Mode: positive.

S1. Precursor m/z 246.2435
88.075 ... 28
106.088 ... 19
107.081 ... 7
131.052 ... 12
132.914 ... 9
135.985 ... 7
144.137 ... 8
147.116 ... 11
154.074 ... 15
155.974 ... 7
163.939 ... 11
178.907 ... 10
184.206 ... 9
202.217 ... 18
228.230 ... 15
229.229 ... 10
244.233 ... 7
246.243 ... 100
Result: The ion is C14H32NO2+. Retention 3.6 min.

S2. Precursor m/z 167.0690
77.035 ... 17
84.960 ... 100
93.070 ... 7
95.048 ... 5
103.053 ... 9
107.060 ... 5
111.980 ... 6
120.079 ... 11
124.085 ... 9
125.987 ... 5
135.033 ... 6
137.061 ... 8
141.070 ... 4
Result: Likely inorganic or metal-containing ion. This scan alone may not settle the call. Confidence 0.55. Retention 3.6 min.

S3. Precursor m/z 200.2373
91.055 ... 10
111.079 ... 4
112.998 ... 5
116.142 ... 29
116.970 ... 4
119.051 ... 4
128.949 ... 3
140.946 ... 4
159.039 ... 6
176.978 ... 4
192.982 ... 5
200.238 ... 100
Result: Ion formula probably C13H30N+. Retention 3.8 min.

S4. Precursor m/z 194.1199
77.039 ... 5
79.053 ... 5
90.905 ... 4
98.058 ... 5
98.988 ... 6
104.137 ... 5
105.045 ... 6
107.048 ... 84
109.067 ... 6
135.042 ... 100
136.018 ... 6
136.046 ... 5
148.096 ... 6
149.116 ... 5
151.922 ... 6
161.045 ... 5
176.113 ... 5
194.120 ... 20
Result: Small ions: 77.039 C6H5+. Retention 4.2 min.

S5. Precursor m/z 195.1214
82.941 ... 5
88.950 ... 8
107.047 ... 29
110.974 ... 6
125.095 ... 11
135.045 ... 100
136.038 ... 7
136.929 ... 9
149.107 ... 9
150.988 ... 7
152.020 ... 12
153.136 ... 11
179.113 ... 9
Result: Ion formula probably C11H16NO2+. The selected precursor is its M+1 isotope peak. Confidence 0.70. Retention 4.4 min.

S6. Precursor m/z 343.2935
80.945 ... 7
82.943 ... 9
89.944 ... 7
90.977 ... 7
105.077 ... 13
152.932 ... 13
184.167 ... 7
184.888 ... 12
199.958 ... 9
240.232 ... 100 (C15H30NO+ (loss of C4H9NO2))
241.234 ... 27
264.906 ... 7
279.067 ... 7
281.000 ... 9
282.916 ... 9
303.047 ... 8
313.134 ... 12
323.199 ... 10
Result: The ion is C19H39N2O3+. Class: Carboxylic acids and derivatives. This scan alone may not settle the call. Confidence 0.96. Retention 4.6 min.

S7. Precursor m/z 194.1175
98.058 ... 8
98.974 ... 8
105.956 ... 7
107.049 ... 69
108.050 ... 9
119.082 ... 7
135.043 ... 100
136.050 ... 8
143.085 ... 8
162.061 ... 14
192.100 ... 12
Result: The ion is C11H16NO2+. This scan alone may not settle the call. Retention 4.6 min.

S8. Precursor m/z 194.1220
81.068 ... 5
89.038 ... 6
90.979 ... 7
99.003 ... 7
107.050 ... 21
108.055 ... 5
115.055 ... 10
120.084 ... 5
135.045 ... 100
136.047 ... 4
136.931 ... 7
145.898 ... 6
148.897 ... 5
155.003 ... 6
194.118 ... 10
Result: Unassigned. Retention 4.8 min.

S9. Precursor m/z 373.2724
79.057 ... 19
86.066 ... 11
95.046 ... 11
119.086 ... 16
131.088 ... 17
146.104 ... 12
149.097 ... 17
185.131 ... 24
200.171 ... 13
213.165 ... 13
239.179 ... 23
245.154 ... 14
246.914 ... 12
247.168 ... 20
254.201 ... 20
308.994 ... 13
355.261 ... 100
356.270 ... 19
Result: The ion is C24H37O3+. This scan alone may not settle the call. Retention 4.9 min.

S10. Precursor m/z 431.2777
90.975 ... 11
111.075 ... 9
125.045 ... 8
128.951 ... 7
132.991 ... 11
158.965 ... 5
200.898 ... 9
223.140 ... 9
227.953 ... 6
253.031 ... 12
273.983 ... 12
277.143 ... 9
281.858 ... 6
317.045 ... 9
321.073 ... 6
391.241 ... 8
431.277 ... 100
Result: The ion is C24H40NaO5+. This scan alone may not settle the call. Retention 4.9 min.

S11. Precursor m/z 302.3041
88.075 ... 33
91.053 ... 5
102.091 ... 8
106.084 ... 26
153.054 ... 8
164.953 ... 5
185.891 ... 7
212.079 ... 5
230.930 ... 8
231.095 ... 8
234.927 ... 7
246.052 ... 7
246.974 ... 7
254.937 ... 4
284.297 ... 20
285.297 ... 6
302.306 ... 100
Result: Ion formula probably C18H40NO2+. Retention 5.1 min.

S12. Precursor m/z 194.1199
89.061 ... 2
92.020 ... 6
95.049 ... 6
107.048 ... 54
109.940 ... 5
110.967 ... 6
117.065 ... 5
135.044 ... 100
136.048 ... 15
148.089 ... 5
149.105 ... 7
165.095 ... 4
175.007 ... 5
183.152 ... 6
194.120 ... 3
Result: Small ions: 95.049 C6H7O+. Retention 5.1 min.

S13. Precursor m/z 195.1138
78.984 ... 6
91.055 ... 7
95.086 ... 7 (C7H11+ (loss of C3H4N2O2))
107.050 ... 100 (C7H7O+ (loss of C3H8N2O))
108.054 ... 18
123.090 ... 8
135.043 ... 96 (C8H7O2+ (loss of C2H8N2))
135.089 ... 7
136.044 ... 12
166.082 ... 5
181.983 ... 6
182.913 ... 9
195.110 ... 6
Result: The ion is C10H15N2O2+. This scan alone may not settle the call. Confidence 0.93. Retention 5.2 min.

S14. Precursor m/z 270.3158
100.111 ... 1
102.128 ... 2 (C6H16N+ (loss of C12H24))
132.931 ... 1
184.208 ... 3
185.209 ... 1
186.222 ... 43 (C12H28N+ (loss of C6H12))
270.316 ... 100 (C18H40N+ (precursor))
Result: The ion is C18H40N+. Class: Organonitrogen compounds. This scan alone may not settle the call. Confidence 0.98. Retention 5.4 min.

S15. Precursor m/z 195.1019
77.037 ... 10
95.049 ... 100 (C6H7O+ (loss of C5H8O2))
97.028 ... 7 (C5H5O2+ (loss of C6H10O))
100.935 ... 6
105.044 ... 20
107.049 ... 64 (C7H7O+ (loss of C4H8O2))
108.053 ... 41
108.080 ... 9
121.028 ... 76 (C7H5O2+ (loss of C4H10O))
122.039 ... 8
129.954 ... 8
135.043 ... 91 (C8H7O2+ (loss of C3H8O))
145.073 ... 8
146.971 ... 7
149.061 ... 32
154.072 ... 7
167.067 ... 8
168.073 ... 13
Result: C11H15O3+; most likely C11H14O3 as [M+H]+. No structure assigned. This scan alone may not settle the call. Confidence 0.79. Retention 5.5 min.
Chance of each structure for C11H14O3 [M+H]+: Butyl paraben, CCCCOC(=O)c1ccc(O)cc1, p=0.15 | Isobutyl 4-hydroxybenzoate, CC(C)COC(=O)c1ccc(O)cc1, p=0.05 | none of these, p=0.80

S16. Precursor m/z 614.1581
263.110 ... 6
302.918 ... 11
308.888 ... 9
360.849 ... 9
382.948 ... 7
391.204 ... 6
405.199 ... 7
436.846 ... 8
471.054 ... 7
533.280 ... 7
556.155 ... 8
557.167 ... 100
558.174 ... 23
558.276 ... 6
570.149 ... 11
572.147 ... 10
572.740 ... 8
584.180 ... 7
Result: Losses from the precursor: C2H2O to 572.147. Retention 5.6 min.

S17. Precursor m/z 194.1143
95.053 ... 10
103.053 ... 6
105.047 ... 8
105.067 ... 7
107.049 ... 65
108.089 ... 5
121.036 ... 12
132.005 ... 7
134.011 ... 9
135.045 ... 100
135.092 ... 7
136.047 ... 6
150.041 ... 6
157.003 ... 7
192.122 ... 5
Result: Unassigned. Retention 5.6 min.

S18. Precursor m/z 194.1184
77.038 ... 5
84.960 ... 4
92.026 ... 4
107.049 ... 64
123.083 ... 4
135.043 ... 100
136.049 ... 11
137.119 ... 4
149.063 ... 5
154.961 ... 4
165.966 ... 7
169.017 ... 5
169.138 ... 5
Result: The ion is C11H16NO2+. This scan alone may not settle the call. Retention 5.7 min.

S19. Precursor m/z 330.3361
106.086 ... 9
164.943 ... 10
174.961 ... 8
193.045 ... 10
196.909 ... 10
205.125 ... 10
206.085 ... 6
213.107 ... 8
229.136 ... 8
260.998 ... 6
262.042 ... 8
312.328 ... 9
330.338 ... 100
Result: Ion formula probably C20H44NO2+. Retention 5.8 min.

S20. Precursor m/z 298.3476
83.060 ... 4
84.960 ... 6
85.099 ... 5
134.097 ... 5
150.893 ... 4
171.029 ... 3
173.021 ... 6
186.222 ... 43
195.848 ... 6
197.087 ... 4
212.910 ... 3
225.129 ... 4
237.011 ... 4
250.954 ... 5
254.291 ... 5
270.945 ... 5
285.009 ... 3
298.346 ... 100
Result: The ion is C20H44N+. Retention 5.8 min.

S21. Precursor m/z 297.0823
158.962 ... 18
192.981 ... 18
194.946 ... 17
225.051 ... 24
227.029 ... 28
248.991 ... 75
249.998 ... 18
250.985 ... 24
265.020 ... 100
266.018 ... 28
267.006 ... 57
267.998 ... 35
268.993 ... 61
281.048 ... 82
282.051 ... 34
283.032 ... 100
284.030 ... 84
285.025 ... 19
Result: Likely siloxane background ion. This scan alone may not settle the call. Confidence 0.93. Retention 6.0 min.

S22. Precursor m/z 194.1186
100.938 ... 11
107.048 ... 59
134.890 ... 7
135.045 ... 100 (C8H7O2+ (loss of C3H9N))
136.046 ... 6
139.109 ... 6
146.062 ... 7
192.101 ... 5
194.115 ... 6 (C11H16NO2+ (precursor))
Result: The ion is C11H16NO2+. This scan alone may not settle the call. Confidence 0.97. Retention 6.1 min.

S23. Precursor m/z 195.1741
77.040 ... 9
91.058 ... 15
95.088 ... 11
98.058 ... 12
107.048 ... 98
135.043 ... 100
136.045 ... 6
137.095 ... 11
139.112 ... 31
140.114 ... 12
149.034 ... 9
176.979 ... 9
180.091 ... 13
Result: C13H23O+; most likely C13H22O as [M+H]+. No structure assigned. Some main peaks are unassigned, so the spectrum may be mixed. Retention 6.2 min.

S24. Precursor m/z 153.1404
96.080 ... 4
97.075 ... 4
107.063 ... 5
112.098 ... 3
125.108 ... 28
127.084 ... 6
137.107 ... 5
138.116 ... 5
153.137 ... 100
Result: Losses from the precursor: C2H4 to 125.108. Small ions: 137.107 C8H13N2+, 125.108 C7H13N2+. Retention 6.4 min.

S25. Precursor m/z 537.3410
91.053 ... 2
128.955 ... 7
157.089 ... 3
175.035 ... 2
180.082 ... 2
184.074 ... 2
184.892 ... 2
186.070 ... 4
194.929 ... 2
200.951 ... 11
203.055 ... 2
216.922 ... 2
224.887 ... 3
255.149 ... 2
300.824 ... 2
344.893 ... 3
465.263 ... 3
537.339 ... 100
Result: Ion formula probably C28H50NaO8+. This scan alone may not settle the call. Retention 6.4 min.

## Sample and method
Instrument: maXis
Run type: blank
Method: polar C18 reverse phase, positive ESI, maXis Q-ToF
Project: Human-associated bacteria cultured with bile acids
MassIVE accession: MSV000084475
